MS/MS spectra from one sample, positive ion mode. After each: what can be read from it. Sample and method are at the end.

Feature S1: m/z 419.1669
> 30 %: 401.2299, 167.0703 [C9H11O3+], 123.0803 [C8H11O+], 361.1990, 125.0965 [C8H13O+], 335.1802, 369.1330, 109.1009 [C8H13+], 93.0700 [C7H9+], 81.0698 [C6H9+]
Annotation: Ion formula probably C20H28NaO8+. This scan alone may not settle the call. Elutes at 220 s.

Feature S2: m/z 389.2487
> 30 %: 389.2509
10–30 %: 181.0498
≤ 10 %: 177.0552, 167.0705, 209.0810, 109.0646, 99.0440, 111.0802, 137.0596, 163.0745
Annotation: Small ions: 111.0802 C7H11O+, 109.0646 C7H9O+, 99.0440 C5H7O2+. No confident formula. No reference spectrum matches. Elutes at 222 s.

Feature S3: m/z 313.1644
> 30 %: 125.0961 [C8H13O+], 125.0598 [C7H9O2+], 195.0993, 97.1012 [C7H13+], 97.0648 [C6H9O+], 189.1125 [C9H17O4+], 313.1636 [C16H25O6+ (precursor)], 107.0856 [C8H11+], 169.0858 [C9H13O3+], 295.1531 [C16H23O5+ loss of H2O]
Annotation: Likely formula C16H24O6 ([M+H]+, ion C16H25O6+). Elutes at 221 s.

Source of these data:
Study organism: Homo sapiens
Mass spectrometer: Q Exactive
Study design: Surface swabs from homes were collected with ethanol-moistened swabs and extracted with ethanol to characterise the chemistry of the indoor human habitat. Runs are swab samples from surfaces plus solvent blanks.
Sample: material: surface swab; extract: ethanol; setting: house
Project: Homechem LCMS data
Tags: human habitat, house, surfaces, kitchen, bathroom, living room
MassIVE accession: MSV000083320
